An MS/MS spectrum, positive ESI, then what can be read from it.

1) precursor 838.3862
**High, 25-100%** 131.0493 [C9H7O+]	163.0753 [C10H11O2+]
**Mid, 5-25%** 137.0599 [C8H9O2+]	161.0599 [C10H9O2+]	183.0651 [C9H11O4+]	187.0751 [C12H11O2+]	205.0861 [C12H13O3+]	209.0802 [C11H13O4+]	225.0765 [C11H13O5+]	413.1970 [C24H29O6+]
**Low, 0-5%** 133.0652	147.0444	167.0712	179.0688	199.0756	207.0657	229.0868	309.1111	311.1305	323.1287 [C20H19O4+]	337.1044	357.1336
Assignment: Ion formula probably C41H60NO17+. Estimated probability 0.50. Retention 6.2 min.

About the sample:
Species: Ficus benghalensis
MS platform: Orbitrap Fusion
Setting: botanical garden, adult live plants
Material: leaf
Study: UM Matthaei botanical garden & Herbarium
